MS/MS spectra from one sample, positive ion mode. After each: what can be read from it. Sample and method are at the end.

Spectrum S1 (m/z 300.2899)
62.0604 999 C2H8NO+
300.2905 737 C18H38NO2+ (precursor)
57.0704 86 C4H9+
283.2634 55 C18H35O2+
95.0855 43 C7H11+
What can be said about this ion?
[M+H]+ of C18H37NO2; probably Palmitoylethanolamide, CCCCCCCCCCCCCCCC(=O)NCCO or a near isomer. Class: Organonitrogen compounds. It comes off at 19.5 min.
Candidates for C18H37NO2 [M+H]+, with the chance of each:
Palmitoylethanolamide, CCCCCCCCCCCCCCCC(=O)NCCO (0.87)
none of these (0.13)

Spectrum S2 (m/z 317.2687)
299.2584 999 C18H35O3+
57.0703 314 C4H9+
95.0857 270 C7H11+
81.0700 209 C6H9+
97.1014 144 C7H13+
111.1169 132 C8H15+
67.0545 122 C5H7+
71.0857 122 C5H11+
137.1329 119 C10H17+
109.1013 117 C8H13+
69.0701 109 C5H9+
123.1170 106 C9H15+
83.0857 99 C6H11+
207.2110 88 C15H27+
Best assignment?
Tentatively the lipid MG 15:0 (C18H36O4, [M+H]+). It comes off at 17.6 min.

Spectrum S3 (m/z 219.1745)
201.1277 999
159.1169 949 C12H15+
187.1483 838 C14H19+
131.0858 817 C10H11+
143.0857 345
145.1018 333 C11H13+
219.1738 312 C15H23O+ (precursor)
173.1328 265 C13H17+
105.0700 262 C8H9+
91.0543 119 C7H7+
117.0700 114 C9H9+
129.0699 109
144.0938 92
130.0779 80
Which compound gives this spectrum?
The ion is C15H23O+. It comes off at 17.6 min.

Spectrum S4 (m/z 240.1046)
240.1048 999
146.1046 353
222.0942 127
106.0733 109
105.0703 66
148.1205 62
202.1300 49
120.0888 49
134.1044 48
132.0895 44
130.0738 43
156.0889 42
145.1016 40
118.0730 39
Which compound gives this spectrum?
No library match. Formula: undetermined. Mass differences fit H2O to 222.0942. Low-mass fragments fit 145.1016 C11H13+, 105.0703 C8H9+. It comes off at 18.2 min.

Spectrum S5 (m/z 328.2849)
76.0395 999 C2H6NO2+
328.2854 275 C19H38NO3+ (precursor)
95.0856 166 C7H11+
311.2941 91
57.0703 80 C4H9+
71.0858 73 C5H11+
67.0545 72 C5H7+
97.1012 67 C7H13+
81.0698 59 C6H9+
123.1173 58 C9H15+
109.1013 58 C8H13+
83.0855 51 C6H11+
314.6992 48
93.0368 47
What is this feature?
Likely formula C19H37NO3 ([M+H]+, ion C19H38NO3+). It comes off at 19.7 min.
Candidates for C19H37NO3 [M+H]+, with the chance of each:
Margaroylglycine, CCCCCCCCCCCCCCCCC(=O)NCC(=O)O (0.21)
none of these (0.79)

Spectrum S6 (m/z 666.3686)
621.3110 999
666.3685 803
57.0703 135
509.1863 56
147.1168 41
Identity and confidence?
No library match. Candidate ion formulas, none certain: C35H58NO7P2+ (87% of fragment height). Top candidate: [M+H]+ of C35H57NO7P2. Assuming C35H58NO7P2+: fragment formulas: 621.3110 C33H51O7P2+, 509.1863 C25H35O7P2+, 147.1168 C11H15+, 57.0703 C4H9+. Mass differences fit C2H7N to 621.3110. It comes off at 21.9 min.

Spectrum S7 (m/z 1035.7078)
1035.7070 999 C53H95N8O12+ (precursor)
86.0967 334 C5H12N+
685.4510 318 C33H61N6O9+
84.0446 65 C4H6NO+
595.4431 65
1018.6757 64
1017.6963 59 C53H93N8O11+
811.5159 56
667.4427 54
441.2719 49
149.0034 47
443.3246 45
Which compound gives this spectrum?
[M+H]+ of C53H94N8O12; a weak lead is Lichenysin G15, CCC(C)C1NC(=O)C(CC(C)C)NC(=O)C(CC(=O)O)NC(=O)C(C(C)C)NC(=O)C(CC(C)C)NC(=O)C(CC(C)C)NC(=O)C(CCC(N)=O)NC(=O)CC(CCCCCCCCCC(C)C)OC1=O or something close to it. It comes off at 21.3 min.
Candidates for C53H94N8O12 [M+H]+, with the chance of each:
Lichenysin G15, CCC(C)C1NC(=O)C(CC(C)C)NC(=O)C(CC(=O)O)NC(=O)C(C(C)C)NC(=O)C(CC(C)C)NC(=O)C(CC(C)C)NC(=O)C(CCC(N)=O)NC(=O)CC(CCCCCCCCCC(C)C)OC1=O (0.39)
Bacilohydrin A, CCC(C)CCCCCCCCC1CC(=O)NC(CCC(N)=O)C(=O)NC(CC(C)C)C(=O)NC(CC(C)C)C(=O)NC(C(C)C)C(=O)NC(CC(=O)O)C(=O)NC(CC(C)C)C(=O)NC(C(C)CC)C(=O)O1 (0.19)
Halobacillin, CCCCCCCCCCCCC1CC(=O)NC(CCC(N)=O)C(=O)NC(CC(C)C)C(=O)NC(CC(C)C)C(=O)NC(C(C)C)C(=O)NC(CC(=O)O)C(=O)NC(CC(C)C)C(=O)NC(C(C)CC)C(=O)O1 (0.19)
none of these (0.23)

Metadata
Organism: Camellia sinensis
MS platform: Thermo Q-Exactive Focus
Study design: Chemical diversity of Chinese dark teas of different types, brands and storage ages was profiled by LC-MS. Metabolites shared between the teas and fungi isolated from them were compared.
Material: dark tea leaves
Study: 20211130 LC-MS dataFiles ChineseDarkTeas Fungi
